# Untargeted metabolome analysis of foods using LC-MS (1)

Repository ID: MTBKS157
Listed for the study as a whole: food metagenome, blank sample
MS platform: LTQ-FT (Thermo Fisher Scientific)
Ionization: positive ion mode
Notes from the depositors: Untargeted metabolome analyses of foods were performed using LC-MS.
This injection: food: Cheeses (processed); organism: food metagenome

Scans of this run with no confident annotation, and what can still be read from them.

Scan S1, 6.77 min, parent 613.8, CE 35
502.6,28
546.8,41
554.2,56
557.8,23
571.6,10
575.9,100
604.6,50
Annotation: Likely inorganic or metal-containing ion. (p = 0.65)

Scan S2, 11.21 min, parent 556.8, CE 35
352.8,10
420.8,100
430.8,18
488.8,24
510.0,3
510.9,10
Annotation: Likely inorganic or metal-containing ion. (p = 0.65)

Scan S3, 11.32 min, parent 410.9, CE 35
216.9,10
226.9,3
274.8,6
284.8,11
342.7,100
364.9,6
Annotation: Likely inorganic or metal-containing ion. (p = 0.65)

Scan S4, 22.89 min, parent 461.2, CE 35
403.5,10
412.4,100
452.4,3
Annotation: Likely multiply charged ion. This ion alone may not settle the call. (p = 0.90)

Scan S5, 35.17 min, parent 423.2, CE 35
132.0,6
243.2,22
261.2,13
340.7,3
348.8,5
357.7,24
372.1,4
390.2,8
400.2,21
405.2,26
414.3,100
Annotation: Likely multiply charged ion. This ion alone may not settle the call. (p = 0.90)

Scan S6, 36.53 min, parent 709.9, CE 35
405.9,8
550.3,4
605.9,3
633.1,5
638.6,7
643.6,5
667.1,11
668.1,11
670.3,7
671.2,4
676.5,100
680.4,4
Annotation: Likely multiply charged ion. This ion alone may not settle the call. (p = 0.90) The spectrum may be mixed.

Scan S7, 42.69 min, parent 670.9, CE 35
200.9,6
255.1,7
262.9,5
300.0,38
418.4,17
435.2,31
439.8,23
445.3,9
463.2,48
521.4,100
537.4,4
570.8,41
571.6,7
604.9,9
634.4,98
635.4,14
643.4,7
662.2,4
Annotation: Likely multiply charged ion. This ion alone may not settle the call. (p = 0.90)

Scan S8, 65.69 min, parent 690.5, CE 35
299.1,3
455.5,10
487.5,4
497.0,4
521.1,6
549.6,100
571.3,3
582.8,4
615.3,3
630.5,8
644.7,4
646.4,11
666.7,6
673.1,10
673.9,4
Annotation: Likely inorganic or metal-containing ion. (p = 0.65)

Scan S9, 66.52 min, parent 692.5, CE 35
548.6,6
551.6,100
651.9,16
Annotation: Likely inorganic or metal-containing ion. (p = 0.65)

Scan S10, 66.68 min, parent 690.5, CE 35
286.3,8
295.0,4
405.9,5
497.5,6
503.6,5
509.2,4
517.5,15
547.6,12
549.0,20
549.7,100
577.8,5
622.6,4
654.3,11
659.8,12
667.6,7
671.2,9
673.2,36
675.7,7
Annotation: Likely inorganic or metal-containing ion. (p = 0.65)

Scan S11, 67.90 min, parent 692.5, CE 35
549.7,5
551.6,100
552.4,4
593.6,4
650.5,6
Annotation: Likely inorganic or metal-containing ion. (p = 0.65)

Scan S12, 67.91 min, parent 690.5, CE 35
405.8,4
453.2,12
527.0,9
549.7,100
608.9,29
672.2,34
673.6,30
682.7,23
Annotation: Likely inorganic or metal-containing ion. (p = 0.65)

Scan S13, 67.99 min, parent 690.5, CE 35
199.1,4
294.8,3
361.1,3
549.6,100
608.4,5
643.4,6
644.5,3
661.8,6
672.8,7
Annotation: Likely inorganic or metal-containing ion. (p = 0.65)

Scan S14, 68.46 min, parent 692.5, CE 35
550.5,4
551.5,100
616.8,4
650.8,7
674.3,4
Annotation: Likely inorganic or metal-containing ion. (p = 0.65)

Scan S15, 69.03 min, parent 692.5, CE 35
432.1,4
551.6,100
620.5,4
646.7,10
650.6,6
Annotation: Likely inorganic or metal-containing ion. (p = 0.65)
